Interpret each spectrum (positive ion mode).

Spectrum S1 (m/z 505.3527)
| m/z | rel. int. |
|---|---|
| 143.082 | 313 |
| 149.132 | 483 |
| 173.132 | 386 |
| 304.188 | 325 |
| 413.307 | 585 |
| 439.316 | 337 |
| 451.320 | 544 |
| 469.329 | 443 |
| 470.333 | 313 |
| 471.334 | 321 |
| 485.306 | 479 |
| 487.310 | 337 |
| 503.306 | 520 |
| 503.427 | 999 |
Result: Tentative composition C30H49O6+. Some main peaks are unassigned, so the spectrum may be mixed. Eluted at 5.0 min.

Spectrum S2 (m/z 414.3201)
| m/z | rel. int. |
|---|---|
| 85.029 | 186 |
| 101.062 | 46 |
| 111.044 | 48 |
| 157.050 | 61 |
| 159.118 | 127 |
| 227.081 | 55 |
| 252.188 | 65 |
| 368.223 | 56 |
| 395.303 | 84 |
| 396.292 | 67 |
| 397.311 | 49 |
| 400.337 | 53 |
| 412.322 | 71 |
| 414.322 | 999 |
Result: Tentative composition C23H44NO5+. This scan alone may not settle the call. Eluted at 5.1 min.

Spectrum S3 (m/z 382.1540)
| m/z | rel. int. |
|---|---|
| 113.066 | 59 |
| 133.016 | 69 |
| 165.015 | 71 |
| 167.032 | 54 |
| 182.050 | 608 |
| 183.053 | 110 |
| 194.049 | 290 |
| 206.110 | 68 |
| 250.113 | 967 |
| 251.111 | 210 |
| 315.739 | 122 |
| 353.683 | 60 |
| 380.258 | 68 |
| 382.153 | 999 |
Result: Likely formula C16H23N5O4S ([M+H]+, ion C16H24N5O4S+). Class: Purine nucleosides. Estimated probability 0.75. Eluted at 4.3 min.
Peaks: 182.050 C6H8N5S+; 250.113 C11H16N5S+; 382.153 C16H24N5O4S+ precursor
Possible structures for C16H23N5O4S [M+H]+ (probability): CSc1nc(NCC=C(C)C)c2ncn(C3OC(CO)C(O)C3O)c2n1: 0.38; C=C(C)CCNc1nc(SC)nc2c1ncn2C1OC(CO)C(O)C1O: 0.11; other: 0.51

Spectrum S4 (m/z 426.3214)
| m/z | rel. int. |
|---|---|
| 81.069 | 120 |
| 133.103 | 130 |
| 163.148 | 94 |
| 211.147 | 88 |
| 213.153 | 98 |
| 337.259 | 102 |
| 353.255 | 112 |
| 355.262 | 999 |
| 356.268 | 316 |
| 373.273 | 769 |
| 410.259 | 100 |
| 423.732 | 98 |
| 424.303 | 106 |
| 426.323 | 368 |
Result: Likely formula C24H40O5 ([M+NH4]+, ion C24H44NO5+). Class: Steroids and steroid derivatives. Estimated probability 0.78. Eluted at 5.0 min.
Peaks: 163.148 C12H19+; 211.147 C16H19+; 353.255 C20H35NO4+•; 355.262 C24H35O2+ (H9NO3 lost); 373.273 C24H37O3+ (2 H2O + NH3 lost); 426.323 C24H44NO5+ precursor
Possible structures for C24H40O5 [M+NH4]+ (probability): cholic acid, CC(CCC(=O)O)C1CCC2C3C(O)CC4CC(O)CCC4(C)C3CC(O)C12C: 0.25; 1,3,12-Trihydroxycholan-24-oic acid, CC(CCC(=O)O)C1CCC2C3CCC4CC(O)CC(O)C4(C)C3CC(O)C12C: 0.09; 1beta,3alpha,7alpha-Trihydroxy-5beta-cholan-24-oic Acid, CC(CCC(=O)O)C1CCC2C3C(O)CC4CC(O)CC(O)C4(C)C3CCC12C: 0.06; CC(CCC(=O)O)C1C(O)CC2C3C(O)CC4CCCCC4(C)C3CC(O)C21C: 0.03; other: 0.57

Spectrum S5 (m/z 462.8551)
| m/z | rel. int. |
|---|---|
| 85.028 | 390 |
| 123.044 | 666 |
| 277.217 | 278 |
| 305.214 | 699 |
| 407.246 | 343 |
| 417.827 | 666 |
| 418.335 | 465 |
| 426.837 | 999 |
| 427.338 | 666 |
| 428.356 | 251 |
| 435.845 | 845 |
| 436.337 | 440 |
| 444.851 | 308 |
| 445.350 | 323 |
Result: Mass differences fit HCN to 435.845. Eluted at 5.1 min.

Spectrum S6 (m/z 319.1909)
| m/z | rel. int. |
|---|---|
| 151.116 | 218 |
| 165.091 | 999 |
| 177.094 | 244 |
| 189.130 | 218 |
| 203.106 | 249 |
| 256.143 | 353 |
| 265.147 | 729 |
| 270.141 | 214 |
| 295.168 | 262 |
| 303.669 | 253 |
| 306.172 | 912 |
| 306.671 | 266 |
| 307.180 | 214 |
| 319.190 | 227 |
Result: Tentative composition C19H27O4+. Some main peaks are unassigned, so the spectrum may be mixed. Eluted at 5.2 min.

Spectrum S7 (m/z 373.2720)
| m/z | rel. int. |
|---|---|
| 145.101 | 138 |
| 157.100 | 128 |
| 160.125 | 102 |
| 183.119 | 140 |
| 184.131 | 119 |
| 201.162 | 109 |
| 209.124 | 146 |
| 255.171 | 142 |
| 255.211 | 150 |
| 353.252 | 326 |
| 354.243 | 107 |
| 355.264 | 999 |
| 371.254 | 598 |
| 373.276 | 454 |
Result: The ion is C24H37O3+. This scan alone may not settle the call. Eluted at 5.0 min.

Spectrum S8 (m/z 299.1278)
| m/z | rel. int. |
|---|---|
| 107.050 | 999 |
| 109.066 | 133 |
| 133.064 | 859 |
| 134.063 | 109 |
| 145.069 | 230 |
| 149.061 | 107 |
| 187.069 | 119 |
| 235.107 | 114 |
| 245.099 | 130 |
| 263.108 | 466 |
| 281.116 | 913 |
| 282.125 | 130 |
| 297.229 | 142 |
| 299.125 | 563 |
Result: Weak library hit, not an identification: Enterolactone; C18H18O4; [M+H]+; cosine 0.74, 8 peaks. Mass differences fit H2O to 281.116, 2 H2O to 263.108. Small ions: 107.050 C7H7O+. Eluted at 4.1 min.

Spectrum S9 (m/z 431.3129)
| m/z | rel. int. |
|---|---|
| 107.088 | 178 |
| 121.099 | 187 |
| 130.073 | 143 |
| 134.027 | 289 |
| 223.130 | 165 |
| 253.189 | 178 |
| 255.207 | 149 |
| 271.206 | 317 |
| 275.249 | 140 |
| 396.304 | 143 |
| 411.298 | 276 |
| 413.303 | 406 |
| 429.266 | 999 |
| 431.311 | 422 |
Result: Tentative composition C27H43O4+. This scan alone may not settle the call. Some main peaks are unassigned, so the spectrum may be mixed. Eluted at 5.0 min.

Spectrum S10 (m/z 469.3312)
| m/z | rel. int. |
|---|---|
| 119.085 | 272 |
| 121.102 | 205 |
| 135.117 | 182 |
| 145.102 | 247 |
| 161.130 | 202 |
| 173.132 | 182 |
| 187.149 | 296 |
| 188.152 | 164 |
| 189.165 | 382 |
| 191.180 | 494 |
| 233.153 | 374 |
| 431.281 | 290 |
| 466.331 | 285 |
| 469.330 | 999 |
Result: Tentative composition C30H45O4+. Eluted at 4.6 min.

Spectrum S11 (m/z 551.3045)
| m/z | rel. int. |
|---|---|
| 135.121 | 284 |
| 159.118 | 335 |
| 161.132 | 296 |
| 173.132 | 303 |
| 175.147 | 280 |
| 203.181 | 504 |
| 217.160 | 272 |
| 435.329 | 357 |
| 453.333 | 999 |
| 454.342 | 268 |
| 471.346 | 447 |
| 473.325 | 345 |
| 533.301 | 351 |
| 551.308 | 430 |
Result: Likely formula C30H46O7S ([M+H]+, ion C30H47O7S+). Estimated probability 0.80. Eluted at 4.2 min.
Peaks: 159.118 C12H15+; 161.132 C12H17+; 173.132 C13H17+; 175.147 C13H19+; 203.181 C15H23+; 217.160 C15H21O+; 435.329 C27H47O2S+; 454.342 C30H46O3+•; 471.346 C30H47O4+ (SO3 lost); 473.325 C29H45O5+ (CH2O2S lost); 551.308 C30H47O7S+ precursor

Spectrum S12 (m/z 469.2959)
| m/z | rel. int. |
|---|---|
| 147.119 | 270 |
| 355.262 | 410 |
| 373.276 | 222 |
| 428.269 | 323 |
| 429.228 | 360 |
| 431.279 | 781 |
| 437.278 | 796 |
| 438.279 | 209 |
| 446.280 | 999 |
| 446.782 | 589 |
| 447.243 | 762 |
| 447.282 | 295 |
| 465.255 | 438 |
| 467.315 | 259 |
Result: Not annotated. Eluted at 5.0 min.

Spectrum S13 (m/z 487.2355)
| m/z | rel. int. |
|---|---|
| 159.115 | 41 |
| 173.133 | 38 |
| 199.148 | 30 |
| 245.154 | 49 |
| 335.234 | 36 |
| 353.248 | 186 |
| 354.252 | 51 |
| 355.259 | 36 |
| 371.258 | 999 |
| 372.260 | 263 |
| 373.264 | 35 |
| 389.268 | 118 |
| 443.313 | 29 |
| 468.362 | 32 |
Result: Tentative composition C24H39O8S+. This scan alone may not settle the call. Eluted at 4.3 min.

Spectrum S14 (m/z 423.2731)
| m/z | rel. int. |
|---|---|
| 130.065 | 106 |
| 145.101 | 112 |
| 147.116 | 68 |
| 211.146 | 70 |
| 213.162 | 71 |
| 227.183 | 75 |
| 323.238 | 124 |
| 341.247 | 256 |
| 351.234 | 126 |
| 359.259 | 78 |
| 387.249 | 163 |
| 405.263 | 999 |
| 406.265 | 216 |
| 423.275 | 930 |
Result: Likely formula C24H38O6 ([M+H]+, ion C24H39O6+). Estimated probability 0.89. Eluted at 5.1 min.
Peaks: 145.101 C11H13+; 323.238 C23H31O+; 341.247 C23H33O2+ (CH6O4 lost); 351.234 C24H31O2+ (H8O4 lost); 359.259 C23H35O3+ (CH2O2 + H2O lost); 405.263 C24H37O5+ (H2O lost); 423.275 C24H39O6+ precursor

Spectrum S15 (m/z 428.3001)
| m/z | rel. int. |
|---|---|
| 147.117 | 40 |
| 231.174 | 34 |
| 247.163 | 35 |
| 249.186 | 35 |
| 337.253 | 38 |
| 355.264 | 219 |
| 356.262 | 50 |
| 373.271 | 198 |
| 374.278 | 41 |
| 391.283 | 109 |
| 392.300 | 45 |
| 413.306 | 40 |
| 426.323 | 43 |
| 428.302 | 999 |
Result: Tentative composition C23H42NO6+. This scan alone may not settle the call. Eluted at 5.0 min.

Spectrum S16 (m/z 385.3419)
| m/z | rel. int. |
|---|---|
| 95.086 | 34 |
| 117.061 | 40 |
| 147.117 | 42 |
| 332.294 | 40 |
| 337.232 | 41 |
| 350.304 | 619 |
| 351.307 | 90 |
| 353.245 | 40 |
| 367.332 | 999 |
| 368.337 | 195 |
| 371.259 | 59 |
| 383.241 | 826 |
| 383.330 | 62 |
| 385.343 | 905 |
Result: Tentative composition C22H45N2O3+. Estimated probability 0.72. Eluted at 5.3 min.
Peaks: 147.117 C11H15+; 332.294 C22H38NO+ (2 H2O + NH3 lost); 350.304 C22H40NO2+ (H2O + NH3 lost); 367.332 C22H43N2O2+ (H2O lost); 385.343 C22H45N2O3+ precursor

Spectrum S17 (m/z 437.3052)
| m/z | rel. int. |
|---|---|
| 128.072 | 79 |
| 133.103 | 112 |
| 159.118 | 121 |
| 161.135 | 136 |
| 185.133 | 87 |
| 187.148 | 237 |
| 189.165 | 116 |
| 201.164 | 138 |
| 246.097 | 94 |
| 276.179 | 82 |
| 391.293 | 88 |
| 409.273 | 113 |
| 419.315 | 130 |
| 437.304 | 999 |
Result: The ion is C29H41O3+. Eluted at 5.2 min.

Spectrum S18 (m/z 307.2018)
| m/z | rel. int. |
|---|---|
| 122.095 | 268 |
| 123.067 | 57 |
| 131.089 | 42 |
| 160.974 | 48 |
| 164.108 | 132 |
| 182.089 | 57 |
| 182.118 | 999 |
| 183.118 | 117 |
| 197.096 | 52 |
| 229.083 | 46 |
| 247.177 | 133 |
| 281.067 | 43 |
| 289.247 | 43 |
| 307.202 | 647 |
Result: Likely formula C17H26N2O3 ([M+H]+, ion C17H27N2O3+). Estimated probability 0.75. Eluted at 4.0 min.
Peaks: 122.095 C8H12N+; 164.108 C10H14NO+; 182.118 C10H16NO2+; 197.096 C14H13O+; 307.202 C17H27N2O3+ precursor

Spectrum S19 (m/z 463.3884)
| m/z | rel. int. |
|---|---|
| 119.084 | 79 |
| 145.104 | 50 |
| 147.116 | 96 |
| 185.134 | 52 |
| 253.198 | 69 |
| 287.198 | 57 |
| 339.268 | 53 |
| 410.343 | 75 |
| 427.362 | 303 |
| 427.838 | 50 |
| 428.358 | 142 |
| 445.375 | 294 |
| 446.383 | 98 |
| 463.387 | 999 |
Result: The ion is C28H51N2O3+. Eluted at 4.8 min.

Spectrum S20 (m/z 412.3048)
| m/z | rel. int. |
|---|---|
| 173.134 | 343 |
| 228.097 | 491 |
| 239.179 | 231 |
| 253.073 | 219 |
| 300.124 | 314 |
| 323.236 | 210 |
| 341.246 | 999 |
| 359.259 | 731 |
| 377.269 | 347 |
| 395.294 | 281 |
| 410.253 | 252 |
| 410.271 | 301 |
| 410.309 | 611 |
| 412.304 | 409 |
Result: The ion is C23H42NO5+. This scan alone may not settle the call. Some main peaks are unassigned, so the spectrum may be mixed. Eluted at 4.8 min.

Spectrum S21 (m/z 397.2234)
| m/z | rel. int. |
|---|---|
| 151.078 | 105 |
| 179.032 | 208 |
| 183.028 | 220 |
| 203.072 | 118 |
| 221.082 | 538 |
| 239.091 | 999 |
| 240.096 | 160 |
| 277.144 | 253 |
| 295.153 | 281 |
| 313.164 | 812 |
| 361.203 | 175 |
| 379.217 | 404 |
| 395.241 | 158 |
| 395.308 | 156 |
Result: Likely formula C21H32O7 ([M+H]+, ion C21H33O7+). Estimated probability 0.83. Eluted at 5.0 min.
Peaks: 183.028 C8H7O5+; 221.082 C12H13O4+; 239.091 C12H15O5+; 277.144 C16H21O4+; 295.153 C16H23O5+; 313.164 C16H25O6+ (C5H8O lost); 361.203 C21H29O5+ (2 H2O lost)

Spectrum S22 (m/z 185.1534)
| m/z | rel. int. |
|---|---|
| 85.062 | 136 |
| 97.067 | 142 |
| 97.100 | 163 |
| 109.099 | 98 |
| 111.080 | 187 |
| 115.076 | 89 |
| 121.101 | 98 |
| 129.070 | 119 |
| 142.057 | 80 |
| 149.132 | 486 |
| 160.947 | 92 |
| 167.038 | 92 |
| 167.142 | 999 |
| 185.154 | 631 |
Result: The ion is C11H21O2+. Eluted at 4.5 min.

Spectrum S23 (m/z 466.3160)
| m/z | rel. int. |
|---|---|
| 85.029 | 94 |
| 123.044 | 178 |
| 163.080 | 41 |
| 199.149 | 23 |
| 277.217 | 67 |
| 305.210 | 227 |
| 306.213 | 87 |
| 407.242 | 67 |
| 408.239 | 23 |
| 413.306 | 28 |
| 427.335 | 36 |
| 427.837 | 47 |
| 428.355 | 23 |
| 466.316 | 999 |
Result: Tentative composition C26H44NO6+. Estimated probability 0.82. Eluted at 5.1 min.
Peaks: 85.029 C4H5O2+; 123.044 C7H7O2+; 199.149 C15H19+; 277.217 C18H29O2+; 305.210 C19H29O3+; 407.242 C23H35O6+ (C3H9N lost); 408.239 C22H34NO6+ (C4H10 lost); 466.316 C26H44NO6+ precursor

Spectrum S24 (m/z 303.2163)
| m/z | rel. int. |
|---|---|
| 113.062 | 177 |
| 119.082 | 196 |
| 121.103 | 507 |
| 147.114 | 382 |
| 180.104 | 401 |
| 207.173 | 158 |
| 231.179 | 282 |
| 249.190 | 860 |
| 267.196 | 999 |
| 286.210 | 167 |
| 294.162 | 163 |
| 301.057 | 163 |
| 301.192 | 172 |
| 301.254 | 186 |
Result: Tentative composition C16H31O5+. Some main peaks are unassigned, so the spectrum may be mixed. Eluted at 4.6 min.

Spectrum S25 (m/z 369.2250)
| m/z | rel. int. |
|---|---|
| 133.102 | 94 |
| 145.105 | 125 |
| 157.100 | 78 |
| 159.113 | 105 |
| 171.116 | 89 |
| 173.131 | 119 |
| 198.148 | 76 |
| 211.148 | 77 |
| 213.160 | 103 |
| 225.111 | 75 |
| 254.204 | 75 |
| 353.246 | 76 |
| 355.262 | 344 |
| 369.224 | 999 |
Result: The ion is C18H34NaO6+. Another ion of the same compound would help confirm this. Eluted at 4.3 min.

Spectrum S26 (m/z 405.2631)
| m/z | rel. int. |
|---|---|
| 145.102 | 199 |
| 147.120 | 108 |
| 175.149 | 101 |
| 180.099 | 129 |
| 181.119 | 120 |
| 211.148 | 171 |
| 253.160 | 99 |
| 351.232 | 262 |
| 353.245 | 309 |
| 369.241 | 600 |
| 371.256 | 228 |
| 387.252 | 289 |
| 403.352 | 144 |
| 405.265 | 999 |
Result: Likely formula C24H36O5 ([M+H]+, ion C24H37O5+). Eluted at 4.6 min.

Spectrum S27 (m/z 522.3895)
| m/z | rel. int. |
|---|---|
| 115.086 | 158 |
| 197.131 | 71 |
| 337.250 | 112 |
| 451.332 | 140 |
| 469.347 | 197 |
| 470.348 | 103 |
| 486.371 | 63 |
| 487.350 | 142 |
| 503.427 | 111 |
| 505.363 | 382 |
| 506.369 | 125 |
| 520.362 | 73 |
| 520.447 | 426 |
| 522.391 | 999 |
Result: The ion is C29H52N3O5+. Class: Steroids and steroid derivatives. Estimated probability 1.00. Eluted at 4.1 min.
Peaks: 115.086 C5H11N2O+; 197.131 C15H17+; 337.250 C19H33N2O3+; 451.332 C29H43N2O2+ (H9NO3 lost); 470.348 C29H46N2O3+•; 486.371 C29H48N3O3+ (2 H2O lost); 487.350 C29H47N2O4+ (H2O + NH3 lost); 505.363 C29H49N2O5+ (NH3 lost); 506.369 C29H50N2O5+•; 522.391 C29H52N3O5+ precursor

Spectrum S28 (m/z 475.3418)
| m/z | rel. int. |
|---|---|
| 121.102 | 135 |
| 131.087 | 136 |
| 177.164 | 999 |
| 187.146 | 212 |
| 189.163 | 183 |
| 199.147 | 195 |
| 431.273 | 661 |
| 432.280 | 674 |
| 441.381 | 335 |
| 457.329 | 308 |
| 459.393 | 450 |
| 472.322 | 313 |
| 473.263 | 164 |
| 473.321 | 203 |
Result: Tentative composition C29H47O5+. Eluted at 4.9 min.

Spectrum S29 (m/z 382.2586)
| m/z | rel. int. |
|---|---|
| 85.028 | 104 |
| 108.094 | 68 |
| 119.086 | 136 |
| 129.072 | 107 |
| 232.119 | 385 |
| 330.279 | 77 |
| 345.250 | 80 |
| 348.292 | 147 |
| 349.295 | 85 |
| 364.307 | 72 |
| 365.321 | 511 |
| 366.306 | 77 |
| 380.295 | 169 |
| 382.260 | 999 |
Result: Tentative composition C21H36NO5+. This scan alone may not settle the call. Eluted at 4.9 min.

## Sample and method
Sample origin: Mus musculus
Acquired on: maXis
Preparation in this study: Tissue and biofluid extracts analysed by LC-MS/MS on a Bruker maXis qTOF; dilution series and pooled mixes included as quality controls.
Material: cecum
Title: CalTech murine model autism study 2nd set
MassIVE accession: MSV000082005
